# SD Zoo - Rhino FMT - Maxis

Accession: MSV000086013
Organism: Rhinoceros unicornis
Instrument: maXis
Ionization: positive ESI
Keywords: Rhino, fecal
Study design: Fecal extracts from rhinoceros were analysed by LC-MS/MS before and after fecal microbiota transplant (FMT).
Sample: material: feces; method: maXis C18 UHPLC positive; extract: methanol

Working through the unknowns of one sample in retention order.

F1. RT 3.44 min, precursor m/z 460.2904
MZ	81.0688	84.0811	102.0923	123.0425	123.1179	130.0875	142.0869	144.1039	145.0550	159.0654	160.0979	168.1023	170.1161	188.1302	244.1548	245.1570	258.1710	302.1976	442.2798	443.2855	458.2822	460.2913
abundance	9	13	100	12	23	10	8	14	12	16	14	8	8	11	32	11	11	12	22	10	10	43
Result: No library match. Candidate ion formulas, none certain: C21H43NNaO8+ (score 0.13, explains 83%). Mass differences fit H2O to 442.2798. Small ions: 130.0875 C6H12NO2+, 123.1179 C9H15+, 84.0811 C5H10N+.

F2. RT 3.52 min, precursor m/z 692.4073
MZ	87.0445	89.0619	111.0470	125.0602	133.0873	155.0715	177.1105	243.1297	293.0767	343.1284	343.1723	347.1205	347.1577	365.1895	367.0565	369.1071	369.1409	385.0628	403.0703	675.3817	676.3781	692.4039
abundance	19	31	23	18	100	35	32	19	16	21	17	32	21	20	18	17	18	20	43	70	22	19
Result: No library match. No confident formula. Mass differences fit NH3 to 675.3817. Small ions: 87.0445 C4H7O2+.

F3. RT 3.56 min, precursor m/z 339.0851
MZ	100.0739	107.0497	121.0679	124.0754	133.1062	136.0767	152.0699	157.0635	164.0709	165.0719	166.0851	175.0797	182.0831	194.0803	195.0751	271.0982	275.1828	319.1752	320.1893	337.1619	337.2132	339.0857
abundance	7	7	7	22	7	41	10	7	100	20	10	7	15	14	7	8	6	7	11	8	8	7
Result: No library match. No confident formula.

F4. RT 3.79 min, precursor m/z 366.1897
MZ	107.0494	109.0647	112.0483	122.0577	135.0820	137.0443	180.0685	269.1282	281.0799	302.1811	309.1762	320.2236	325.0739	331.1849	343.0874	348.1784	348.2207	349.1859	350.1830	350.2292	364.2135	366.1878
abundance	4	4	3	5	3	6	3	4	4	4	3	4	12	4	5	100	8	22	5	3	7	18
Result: C17H29NNaO6+; most likely C17H29NO6 as [M+Na]+. No structure assigned. Another ion of the same compound would help confirm this.
Peak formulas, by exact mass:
  109.0647 C7H9O+
  122.0577 C5H9NNaO+
  137.0443 C4H9O5+
  348.1784 C17H27NNaO5+ (H2O lost)
  366.1878 C17H29NNaO6+ precursor

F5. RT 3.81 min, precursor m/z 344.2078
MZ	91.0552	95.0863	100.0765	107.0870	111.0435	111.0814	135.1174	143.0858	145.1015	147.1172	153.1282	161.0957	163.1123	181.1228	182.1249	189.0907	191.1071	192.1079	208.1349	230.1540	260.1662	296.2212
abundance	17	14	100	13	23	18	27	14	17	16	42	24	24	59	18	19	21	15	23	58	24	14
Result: Ion formula C17H30NO6+; adduct and structure open. This scan alone may not settle the call.
Peak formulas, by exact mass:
  91.0552 C7H7+
  95.0863 C7H11+
  100.0765 C5H10NO+
  107.0870 C8H11+
  111.0435 C6H7O2+
  111.0814 C7H11O+
  135.1174 C10H15+
  143.0858 C11H11+
  145.1015 C11H13+ (C6H17NO6 lost)
  147.1172 C11H15+ (C6H15NO6 lost)
  153.1282 C10H17O+ (C7H13NO5 lost)
  161.0957 C11H13O+ (C6H17NO5 lost)
  163.1123 C11H15O+ (C6H15NO5 lost)
  181.1228 C11H17O2+ (C6H13NO4 lost)
  189.0907 C12H13O2+ (C5H17NO4 lost)
  208.1349 C12H18NO2+ (C5H12O4 lost)
  230.1540 C15H20NO+ (C2H10O5 lost)
  260.1662 C16H22NO2+ (CH8O4 lost)

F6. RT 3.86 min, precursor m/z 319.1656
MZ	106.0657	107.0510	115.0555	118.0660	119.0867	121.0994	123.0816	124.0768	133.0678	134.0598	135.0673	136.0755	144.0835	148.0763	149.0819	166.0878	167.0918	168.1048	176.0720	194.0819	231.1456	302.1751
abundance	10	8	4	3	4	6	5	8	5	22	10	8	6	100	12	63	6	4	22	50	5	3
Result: C17H23N2O4+; most likely C17H22N2O4 as [M+H]+. No structure assigned.
Peak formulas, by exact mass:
  106.0657 C7H8N+
  119.0867 C9H11+
  123.0816 C8H11O+ (C9H12N2O3 lost)
  124.0768 C7H10NO+ (C10H13NO3 lost)
  134.0598 C8H8NO+ (C9H15NO3 lost)
  136.0755 C8H10NO+ (C9H13NO3 lost)
  148.0763 C9H10NO+ (C8H13NO3 lost)
  166.0878 C9H12NO2+ (C8H11NO2 lost)
  176.0720 C10H10NO2+ (C7H13NO2 lost)
  194.0819 C10H12NO3+ (C7H11NO lost)

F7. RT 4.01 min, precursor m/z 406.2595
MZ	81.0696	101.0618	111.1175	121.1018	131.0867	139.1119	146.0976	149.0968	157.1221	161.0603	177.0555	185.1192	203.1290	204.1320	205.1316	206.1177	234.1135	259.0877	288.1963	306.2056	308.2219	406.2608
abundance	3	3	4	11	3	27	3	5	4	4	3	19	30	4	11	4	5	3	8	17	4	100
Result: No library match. Candidate ion formulas, none certain: C23H36NO5+ (score 0.69, explains 90%). If C23H36NO5+: peaks explained: 308.2219 C18H30NO3+, 306.2056 C18H28NO3+, 288.1963 C18H26NO2+, 234.1135 C13H16NO3+, 206.1177 C12H16NO2+, 203.1290 C10H19O4+, 185.1192 C10H17O3+, 177.0555 C10H9O3+, 161.0603 C10H9O2+, 157.1221 C9H17O2+, 149.0968 C10H13O+, 146.0976 C10H12N+, 139.1119 C9H15O+, 131.0867 C10H11+, 121.1018 C9H13+, 111.1175 C8H15+, 81.0696 C6H9+.

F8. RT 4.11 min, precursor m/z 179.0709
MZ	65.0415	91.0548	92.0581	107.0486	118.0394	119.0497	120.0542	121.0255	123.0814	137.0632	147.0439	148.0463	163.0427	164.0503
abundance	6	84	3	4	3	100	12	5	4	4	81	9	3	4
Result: [M+H]+ of C10H10O3; best candidate, uncertain: Methyl 4-hydroxycinnamate, COC(=O)C=Cc1ccc(O)cc1.
Peak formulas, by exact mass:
  91.0548 C7H7+ (C3H4O3 lost)
  119.0497 C8H7O+ (C2H4O2 lost)
  147.0439 C9H7O2+ (CH4O lost)
Chance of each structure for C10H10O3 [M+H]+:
  0.68 Methyl 4-hydroxycinnamate, COC(=O)C=Cc1ccc(O)cc1
  0.32 other

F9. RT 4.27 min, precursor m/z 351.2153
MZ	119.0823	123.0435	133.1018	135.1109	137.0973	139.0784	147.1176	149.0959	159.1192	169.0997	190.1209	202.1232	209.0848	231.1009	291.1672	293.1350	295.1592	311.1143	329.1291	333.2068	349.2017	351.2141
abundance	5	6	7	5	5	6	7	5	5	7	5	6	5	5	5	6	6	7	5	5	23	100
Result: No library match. No confident formula. Mass differences fit H2O to 333.2068. Small ions: 147.1176 C11H15+, 137.0973 C9H13O+, 133.1018 C10H13+.

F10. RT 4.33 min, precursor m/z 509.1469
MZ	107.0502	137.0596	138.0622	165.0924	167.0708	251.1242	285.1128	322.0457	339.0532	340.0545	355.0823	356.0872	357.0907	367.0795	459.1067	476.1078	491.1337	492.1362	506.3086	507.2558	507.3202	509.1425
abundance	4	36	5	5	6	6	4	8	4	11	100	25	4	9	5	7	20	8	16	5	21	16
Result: C27H25O10+; most likely C27H24O10 as [M+H]+. No structure assigned.
Peak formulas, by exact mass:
  107.0502 C7H7O+
  137.0596 C8H9O2+
  165.0924 C10H13O2+
  167.0708 C9H11O3+
  285.1128 C17H17O4+
  339.0532 C18H11O7+ (C9H14O3 lost)
  355.0823 C19H15O7+ (C8H10O3 lost)
  459.1067 C26H19O8+ (CH6O2 lost)
  491.1337 C27H23O9+ (H2O lost)
  509.1425 C27H25O10+ precursor
Chance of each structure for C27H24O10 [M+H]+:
  0.14 COc1cc(C2c3c(cc(OC)c(O)c3OC)-c3oc4cc(O)cc(O)c4c(=O)c3C2CO)ccc1O
  0.86 other

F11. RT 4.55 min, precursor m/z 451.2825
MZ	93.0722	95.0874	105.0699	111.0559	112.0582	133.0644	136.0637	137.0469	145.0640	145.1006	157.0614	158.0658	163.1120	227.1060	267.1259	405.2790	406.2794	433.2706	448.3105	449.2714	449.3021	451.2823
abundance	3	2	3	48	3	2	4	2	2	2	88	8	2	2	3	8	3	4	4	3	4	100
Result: Tentative composition C24H39N2O6+. This scan alone may not settle the call.
Peak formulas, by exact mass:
  111.0559 C5H7N2O+
  157.0614 C6H9N2O3+
  405.2790 C23H37N2O4+ (CH2O2 lost)
  433.2706 C24H37N2O5+ (H2O lost)
  451.2823 C24H39N2O6+ precursor

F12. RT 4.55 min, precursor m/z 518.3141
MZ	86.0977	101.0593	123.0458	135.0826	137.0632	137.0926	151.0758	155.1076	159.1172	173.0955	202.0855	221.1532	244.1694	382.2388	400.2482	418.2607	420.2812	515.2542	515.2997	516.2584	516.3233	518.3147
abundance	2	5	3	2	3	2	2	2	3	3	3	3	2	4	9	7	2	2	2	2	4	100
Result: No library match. No confident formula. Small ions: 159.1172 C12H15+, 123.0458 C7H7O2+, 86.0977 C5H12N+.

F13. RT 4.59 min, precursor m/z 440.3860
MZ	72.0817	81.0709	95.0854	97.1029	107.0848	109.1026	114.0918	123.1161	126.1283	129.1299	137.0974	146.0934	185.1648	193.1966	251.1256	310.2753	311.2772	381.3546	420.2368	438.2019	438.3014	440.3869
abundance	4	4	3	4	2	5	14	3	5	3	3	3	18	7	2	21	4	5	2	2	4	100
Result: Tentative composition C25H50N3O3+.
Peak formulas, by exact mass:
  72.0817 C4H10N+
  81.0709 C6H9+
  95.0854 C7H11+
  107.0848 C8H11+
  109.1026 C8H13+
  114.0918 C6H12NO+
  123.1161 C9H15+
  126.1283 C8H16N+
  137.0974 C9H13O+
  146.0934 C5H12N3O2+
  185.1648 C10H21N2O+
  193.1966 C14H25+
  310.2753 C19H36NO2+ (C6H14N2O lost)
  440.3869 C25H50N3O3+ precursor

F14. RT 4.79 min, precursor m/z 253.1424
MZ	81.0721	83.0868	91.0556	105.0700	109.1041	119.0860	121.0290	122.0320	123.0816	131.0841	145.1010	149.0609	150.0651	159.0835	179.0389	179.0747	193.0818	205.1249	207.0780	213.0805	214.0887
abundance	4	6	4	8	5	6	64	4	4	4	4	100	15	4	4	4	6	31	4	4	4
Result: Ion formula C12H22NaO4+; adduct and structure open. Another ion of the same compound would help confirm this.

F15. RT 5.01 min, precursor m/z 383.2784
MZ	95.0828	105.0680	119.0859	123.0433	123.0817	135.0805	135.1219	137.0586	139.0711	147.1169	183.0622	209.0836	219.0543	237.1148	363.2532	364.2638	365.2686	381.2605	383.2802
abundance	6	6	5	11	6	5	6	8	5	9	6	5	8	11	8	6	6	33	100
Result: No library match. No confident formula. Mass differences fit H2O to 365.2686. Small ions: 123.0817 C8H11O+, 119.0859 C9H11+.

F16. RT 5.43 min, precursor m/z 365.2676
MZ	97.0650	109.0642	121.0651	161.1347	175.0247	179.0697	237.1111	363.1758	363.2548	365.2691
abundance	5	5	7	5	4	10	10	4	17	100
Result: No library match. Candidate ion formulas, none certain: C22H37O4+ (score 0.58, explains 74%). If C22H37O4+: peaks explained: 237.1111 C13H17O4+, 179.0697 C10H11O3+, 121.0651 C8H9O+, 109.0642 C7H9O+, 97.0650 C6H9O+.

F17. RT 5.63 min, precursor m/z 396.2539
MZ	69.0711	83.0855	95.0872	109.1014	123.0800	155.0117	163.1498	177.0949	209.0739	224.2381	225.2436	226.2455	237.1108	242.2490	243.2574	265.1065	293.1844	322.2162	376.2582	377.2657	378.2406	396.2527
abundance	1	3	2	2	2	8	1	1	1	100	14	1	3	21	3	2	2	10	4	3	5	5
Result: C18H39NO6P+; most likely C18H38NO6P as [M+H]+. No structure assigned.
Peak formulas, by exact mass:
  155.0117 C3H8O5P+
  224.2381 C15H30N+ (C3H9O6P lost)
  242.2490 C15H32NO+ (C3H7O5P lost)
  322.2162 C15H33NO4P+ (C3H6O2 lost)
  378.2406 C18H37NO5P+ (H2O lost)
  396.2527 C18H39NO6P+ precursor

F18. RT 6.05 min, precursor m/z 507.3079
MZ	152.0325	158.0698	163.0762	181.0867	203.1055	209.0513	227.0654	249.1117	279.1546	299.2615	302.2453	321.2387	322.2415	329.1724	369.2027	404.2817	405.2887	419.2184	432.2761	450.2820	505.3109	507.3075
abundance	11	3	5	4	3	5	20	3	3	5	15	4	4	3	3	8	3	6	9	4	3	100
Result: C25H44N2NaO7+; most likely C25H44N2O7 as [M+Na]+. No structure assigned. This scan alone may not settle the call.
Peak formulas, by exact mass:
  152.0325 C5H7NNaO3+
  163.0762 C10H11O2+
  181.0867 C10H13O3+
  203.1055 C11H16NaO2+
  279.1546 C11H23N2O6+
  302.2453 C18H33NNaO+
  419.2184 C20H32N2NaO6+ (C5H12O lost)
  450.2820 C23H41NNaO6+ (C2H3NO lost)
  507.3075 C25H44N2NaO7+ precursor
Chance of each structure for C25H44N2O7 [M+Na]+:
  0.35 O=CCCCCCCCCCCCCCCCCC(=O)NC(CCC(=O)NCC(=O)O)C(=O)O
  0.65 other

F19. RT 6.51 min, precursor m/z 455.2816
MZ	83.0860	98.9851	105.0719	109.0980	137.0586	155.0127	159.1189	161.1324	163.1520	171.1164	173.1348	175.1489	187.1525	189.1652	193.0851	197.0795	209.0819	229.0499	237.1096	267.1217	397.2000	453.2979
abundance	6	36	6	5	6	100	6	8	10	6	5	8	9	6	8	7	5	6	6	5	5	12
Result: Tentative composition C21H44O8P+. This scan alone may not settle the call.

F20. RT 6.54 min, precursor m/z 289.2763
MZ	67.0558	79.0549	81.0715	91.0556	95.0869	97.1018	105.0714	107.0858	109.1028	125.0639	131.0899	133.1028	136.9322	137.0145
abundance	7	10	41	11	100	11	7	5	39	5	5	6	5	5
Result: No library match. Candidate ion formulas, none certain: C17H37O3+ (score 0.41, explains 82%). Small ions: 81.0715 C6H9+, 79.0549 C6H7+, 67.0558 C5H7+.

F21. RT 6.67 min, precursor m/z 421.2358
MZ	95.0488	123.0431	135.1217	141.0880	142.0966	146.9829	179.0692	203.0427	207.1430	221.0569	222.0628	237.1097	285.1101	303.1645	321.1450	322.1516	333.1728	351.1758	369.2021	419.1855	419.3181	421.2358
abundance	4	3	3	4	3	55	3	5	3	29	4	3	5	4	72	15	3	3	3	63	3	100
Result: Likely Tri(butoxyethyl)phosphate, CCCCOCCOP(=O)(OCCOCCCC)OCCOCCCC or a close isomer (C18H39O7P, [M+Na]+). Class: Organic phosphoric acids and derivatives. This scan alone may not settle the call.
Peak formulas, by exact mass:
  95.0488 C6H7O+
  141.0880 C6H14NaO2+
  146.9829 C2H5NaO4P+
  285.1101 C10H22O7P+ (C8H17Na lost)
  321.1450 C12H27NaO6P+ (C6H12O lost)
  369.2021 C16H34O7P+ (C2H5Na lost)
  421.2358 C18H39NaO7P+ precursor
Chance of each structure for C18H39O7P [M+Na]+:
  0.39 Tri(butoxyethyl)phosphate, CCCCOCCOP(=O)(OCCOCCCC)OCCOCCCC
  0.61 other

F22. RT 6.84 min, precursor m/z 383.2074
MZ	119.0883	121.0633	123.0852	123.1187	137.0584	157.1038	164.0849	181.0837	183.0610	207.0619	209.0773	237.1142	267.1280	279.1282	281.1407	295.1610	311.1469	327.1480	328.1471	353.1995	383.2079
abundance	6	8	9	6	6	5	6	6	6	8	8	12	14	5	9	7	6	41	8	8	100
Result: Tentative composition C18H32NaO7+. This scan alone may not settle the call.
